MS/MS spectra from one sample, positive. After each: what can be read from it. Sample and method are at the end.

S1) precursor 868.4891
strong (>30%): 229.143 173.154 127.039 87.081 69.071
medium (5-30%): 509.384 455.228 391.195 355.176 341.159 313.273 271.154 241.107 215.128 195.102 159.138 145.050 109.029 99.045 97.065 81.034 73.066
Fragments with one fitting formula: 173.154 C10H21O2+, 159.138 C9H19O2+, 127.039 C6H7O3+, 109.029 C6H5O2+, 99.045 C5H7O2+, 97.065 C6H9O+, 87.081 C5H11O+, 81.034 C5H5O+. CE 27.5.

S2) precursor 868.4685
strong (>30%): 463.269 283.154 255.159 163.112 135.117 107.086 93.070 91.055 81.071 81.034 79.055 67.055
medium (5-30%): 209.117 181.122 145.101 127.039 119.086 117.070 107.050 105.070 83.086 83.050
Ion formula probably C44H70NO16+. CE 27.5.
Annotated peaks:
  463.269 C26H39O7+
  283.154 C15H23O5+
  255.159 C14H23O4+
  209.117 C12H17O3+
  181.122 C11H17O2+
  163.112 C11H15O+
  145.101 C11H13+
  135.117 C10H15+
  127.039 C6H7O3+
  119.086 C9H11+
  117.070 C9H9+
  107.086 C8H11+
  107.050 C7H7O+
  105.070 C8H9+
  93.070 C7H9+
  91.055 C7H7+
  83.086 C6H11+
  83.050 C5H7O+
  81.071 C6H9+
  81.034 C5H5O+
  79.055 C6H7+
  67.055 C5H7+

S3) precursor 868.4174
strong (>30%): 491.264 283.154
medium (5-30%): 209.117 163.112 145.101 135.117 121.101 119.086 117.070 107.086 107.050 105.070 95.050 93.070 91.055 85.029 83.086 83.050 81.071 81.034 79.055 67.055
Fragments with one fitting formula: 163.112 C11H15O+, 145.101 C11H13+, 135.117 C10H15+, 121.101 C9H13+, 119.086 C9H11+, 117.070 C9H9+, 107.086 C8H11+, 107.050 C7H7O+, 105.070 C8H9+, 95.050 C6H7O+, 93.070 C7H9+, 91.055 C7H7+, 85.029 C4H5O2+, 83.086 C6H11+, 83.050 C5H7O+, 81.071 C6H9+, 81.034 C5H5O+, 79.055 C6H7+. CE 27.5.

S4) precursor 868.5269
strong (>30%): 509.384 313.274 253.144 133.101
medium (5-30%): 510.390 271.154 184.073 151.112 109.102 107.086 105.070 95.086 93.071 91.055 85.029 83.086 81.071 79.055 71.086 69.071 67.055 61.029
Fragments with one fitting formula: 151.112 C10H15O+, 133.101 C10H13+, 109.102 C8H13+, 107.086 C8H11+, 105.070 C8H9+, 95.086 C7H11+, 93.071 C7H9+, 91.055 C7H7+, 85.029 C4H5O2+, 83.086 C6H11+, 81.071 C6H9+, 79.055 C6H7+. CE 27.5.

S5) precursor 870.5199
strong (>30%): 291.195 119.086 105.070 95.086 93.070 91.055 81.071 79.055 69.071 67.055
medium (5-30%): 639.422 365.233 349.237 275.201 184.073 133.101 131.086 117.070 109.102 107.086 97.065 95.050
Fragments with one fitting formula: 133.101 C10H13+, 131.086 C10H11+, 119.086 C9H11+, 117.070 C9H9+, 109.102 C8H13+, 107.086 C8H11+, 105.070 C8H9+, 97.065 C6H9O+, 95.086 C7H11+, 95.050 C6H7O+, 93.070 C7H9+, 91.055 C7H7+, 81.071 C6H9+, 79.055 C6H7+. CE 27.5.

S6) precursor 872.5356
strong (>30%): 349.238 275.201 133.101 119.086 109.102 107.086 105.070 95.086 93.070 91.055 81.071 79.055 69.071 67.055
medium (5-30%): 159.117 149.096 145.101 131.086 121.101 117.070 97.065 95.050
Fragments with one fitting formula: 159.117 C12H15+, 149.096 C10H13O+, 145.101 C11H13+, 133.101 C10H13+, 131.086 C10H11+, 121.101 C9H13+, 119.086 C9H11+, 117.070 C9H9+, 109.102 C8H13+, 107.086 C8H11+, 105.070 C8H9+, 97.065 C6H9O+, 95.086 C7H11+, 95.050 C6H7O+, 93.070 C7H9+, 91.055 C7H7+, 81.071 C6H9+, 79.055 C6H7+. CE 27.5.

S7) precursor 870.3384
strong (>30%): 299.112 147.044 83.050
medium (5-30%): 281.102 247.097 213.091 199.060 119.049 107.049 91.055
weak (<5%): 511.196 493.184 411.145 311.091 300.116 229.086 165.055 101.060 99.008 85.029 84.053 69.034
Fragments with one fitting formula: 107.049 C7H7O+, 91.055 C7H7+, 83.050 C5H7O+. CE 27.5.

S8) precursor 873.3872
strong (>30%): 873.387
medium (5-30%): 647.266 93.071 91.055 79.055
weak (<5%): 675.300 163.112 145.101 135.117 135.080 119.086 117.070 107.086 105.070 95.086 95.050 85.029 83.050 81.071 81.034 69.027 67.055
Fragments with one fitting formula: 145.101 C11H13+, 135.117 C10H15+, 135.080 C9H11O+, 119.086 C9H11+, 117.070 C9H9+, 107.086 C8H11+, 105.070 C8H9+, 95.086 C7H11+, 95.050 C6H7O+, 93.071 C7H9+, 91.055 C7H7+, 85.029 C4H5O2+, 83.050 C5H7O+, 81.071 C6H9+, 81.034 C5H5O+, 79.055 C6H7+. CE 27.5.

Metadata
Species named by the depositors: Lygodium japonicum
MS platform: Q Exactive
Study: Reference metabolome of Lygodium japonicum, several tissues, redundant spectra removed
